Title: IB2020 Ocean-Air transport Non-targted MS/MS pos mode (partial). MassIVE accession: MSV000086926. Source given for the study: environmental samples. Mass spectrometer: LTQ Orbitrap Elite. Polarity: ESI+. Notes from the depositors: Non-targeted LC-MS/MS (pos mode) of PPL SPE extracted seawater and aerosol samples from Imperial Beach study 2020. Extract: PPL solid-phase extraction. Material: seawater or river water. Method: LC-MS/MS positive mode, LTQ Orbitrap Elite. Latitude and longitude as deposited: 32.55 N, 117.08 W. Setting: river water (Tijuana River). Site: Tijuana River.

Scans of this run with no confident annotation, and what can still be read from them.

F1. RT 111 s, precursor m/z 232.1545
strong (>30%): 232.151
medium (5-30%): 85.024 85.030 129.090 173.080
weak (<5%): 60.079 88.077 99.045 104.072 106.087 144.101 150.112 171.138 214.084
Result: Neutral losses: C3H9N to 173.080. Low-mass fragments fit 173.080 C8H13O4+, 171.138 C10H19O2+, 150.112 C6H16NO3+, 144.101 C7H14NO2+, 129.090 C7H13O2+. Formula: undetermined. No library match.

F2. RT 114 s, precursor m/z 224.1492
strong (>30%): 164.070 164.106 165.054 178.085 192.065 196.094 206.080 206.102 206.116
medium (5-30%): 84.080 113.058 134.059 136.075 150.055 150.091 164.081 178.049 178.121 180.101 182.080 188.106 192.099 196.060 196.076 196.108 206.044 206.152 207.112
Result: Low-mass fragments fit 164.106 C10H14NO+, 164.081 C8H10N3O+. Formula: undetermined. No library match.

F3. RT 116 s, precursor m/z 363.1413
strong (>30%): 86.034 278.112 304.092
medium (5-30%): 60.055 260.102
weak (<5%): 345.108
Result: Composition C12H28O10P+; not identified further. A better scan would help confirm this.

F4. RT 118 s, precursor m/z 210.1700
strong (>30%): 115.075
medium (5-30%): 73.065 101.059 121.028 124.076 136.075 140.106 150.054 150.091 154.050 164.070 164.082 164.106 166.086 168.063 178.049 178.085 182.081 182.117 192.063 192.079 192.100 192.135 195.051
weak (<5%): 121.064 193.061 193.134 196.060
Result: Ion formula probably C9H24NO4+. Another ion of the same compound would help confirm this.

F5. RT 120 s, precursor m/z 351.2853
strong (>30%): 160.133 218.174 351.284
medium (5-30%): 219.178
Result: Tentatively CC(O)COC(C)CN(CCN(CC(C)O)CC(C)O)CC(C)O (C17H38N2O5, [M+H]+). Estimated probability 0.62.
Peaks: m/z 351.284 C17H39N2O5+ (precursor); m/z 218.174 C11H24NO3+; m/z 160.133 C8H18NO2+
Chance of each structure for C17H38N2O5 [M+H]+: 0.62 CC(O)COC(C)CN(CCN(CC(C)O)CC(C)O)CC(C)O; 0.38 something else

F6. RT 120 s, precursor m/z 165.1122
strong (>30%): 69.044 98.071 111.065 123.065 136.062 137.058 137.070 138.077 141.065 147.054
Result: Composition C7H17O4+; not identified further. A better scan would help confirm this.

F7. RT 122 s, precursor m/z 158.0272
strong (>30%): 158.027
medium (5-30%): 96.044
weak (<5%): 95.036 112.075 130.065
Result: C6H8NO2S+; most likely C6H7NO2S as [M+H]+. No structure assigned. Estimated probability 0.71.
Peaks: m/z 158.027 C6H8NO2S+ (precursor); m/z 96.044 C5H6NO+; m/z 95.036 C5H5NO+•
Chance of each structure for C6H7NO2S [M+H]+: 0.36 2-methylsulfonylpyridine, CS(=O)(=O)c1ccccn1; 0.64 something else

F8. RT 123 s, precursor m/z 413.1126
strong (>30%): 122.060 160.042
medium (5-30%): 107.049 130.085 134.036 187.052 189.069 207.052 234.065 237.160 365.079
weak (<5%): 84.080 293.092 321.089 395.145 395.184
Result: Ranked ion formulas (unconfirmed): C16H21N4O7S+ (83% of fragment height). Top candidate: [M+H]+ of C16H20N4O7S. If C16H21N4O7S+: assigned ions: 321.089 C15H17N2O4S+, 234.065 C14H8N3O+, 160.042 C6H10NO2S+, 130.085 C6H12NO2+, 122.060 C7H8NO+, 107.049 C7H7O+, 84.080 C5H10N+. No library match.

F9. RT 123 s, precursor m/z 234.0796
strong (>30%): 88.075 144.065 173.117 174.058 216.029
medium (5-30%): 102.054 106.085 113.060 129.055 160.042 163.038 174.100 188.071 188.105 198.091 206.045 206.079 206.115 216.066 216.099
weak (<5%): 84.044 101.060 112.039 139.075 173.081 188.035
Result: Neutral losses: C2H4O2 to 174.058. Low-mass fragments fit 144.065 C6H10NO3+, 113.060 C6H9O2+, 106.085 C4H12NO2+, 102.054 C4H8NO2+, 88.075 C4H10NO+. Formula: undetermined. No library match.

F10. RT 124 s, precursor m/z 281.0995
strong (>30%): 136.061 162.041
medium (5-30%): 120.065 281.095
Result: Tentatively 3-hydroxy-2-(7H-purin-6-ylcarbamoylamino)butanoic acid, CC(O)C(NC(=O)Nc1ncnc2nc[nH]c12)C(=O)O (C10H12N6O4, [M+H]+). Estimated probability 0.66.
Peaks: m/z 281.095 C10H13N6O4+ (precursor); m/z 162.041 C6H4N5O+; m/z 136.061 C5H6N5+; m/z 120.065 C4H10NO3+
Chance of each structure for C10H12N6O4 [M+H]+: 0.66 3-hydroxy-2-(7H-purin-6-ylcarbamoylamino)butanoic acid, CC(O)C(NC(=O)Nc1ncnc2nc[nH]c12)C(=O)O; 0.34 something else

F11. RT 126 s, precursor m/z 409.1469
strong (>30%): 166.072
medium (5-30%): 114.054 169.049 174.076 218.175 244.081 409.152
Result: Low-mass fragments fit 174.076 C7H12NO4+, 169.049 C8H9O4+, 166.072 C6H8N5O+, 114.054 C5H8NO2+. Ranked ion formulas (unconfirmed): C16H21N6O7+ (84% of fragment height). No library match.

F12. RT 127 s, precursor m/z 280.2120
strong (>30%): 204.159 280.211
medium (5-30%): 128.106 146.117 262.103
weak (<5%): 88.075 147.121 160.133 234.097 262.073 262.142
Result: C13H30NO5+; most likely C13H29NO5 as [M+H]+. No structure assigned. A better scan would help confirm this. Estimated probability 0.77.
Peaks: m/z 280.211 C13H30NO5+ (precursor); m/z 204.159 C10H22NO3+; m/z 160.133 C8H18NO2+; m/z 146.117 C7H16NO2+; m/z 128.106 C7H14NO+; m/z 88.075 C4H10NO+

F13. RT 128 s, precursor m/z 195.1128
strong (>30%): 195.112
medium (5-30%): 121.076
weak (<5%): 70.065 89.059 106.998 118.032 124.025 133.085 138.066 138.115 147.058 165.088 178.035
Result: Ion formula probably C10H15N2O2+.

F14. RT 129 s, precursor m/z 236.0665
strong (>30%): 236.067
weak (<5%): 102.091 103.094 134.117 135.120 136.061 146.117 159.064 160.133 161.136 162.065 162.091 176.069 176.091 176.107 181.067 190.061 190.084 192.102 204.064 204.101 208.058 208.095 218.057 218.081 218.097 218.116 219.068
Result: Ion formula probably C10H10N3O4+. This spectrum alone may not be enough to confirm it.

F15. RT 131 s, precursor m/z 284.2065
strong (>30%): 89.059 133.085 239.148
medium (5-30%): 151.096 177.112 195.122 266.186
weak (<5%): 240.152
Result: Tentatively 3,6,9,12,15-Pentaoxaheptadecan-1-ol, CCOCCOCCOCCOCCOCCO (C12H26O6, [M+NH4]+). Likely class: Organooxygen compounds. Estimated probability 0.54.
Peaks: m/z 239.148 C10H23O6+; m/z 195.122 C8H19O5+; m/z 151.096 C6H15O4+; m/z 133.085 C6H13O3+; m/z 89.059 C4H9O2+
Chance of each structure for C12H26O6 [M+NH4]+: 0.54 3,6,9,12,15-Pentaoxaheptadecan-1-ol, CCOCCOCCOCCOCCOCCO; 0.46 something else
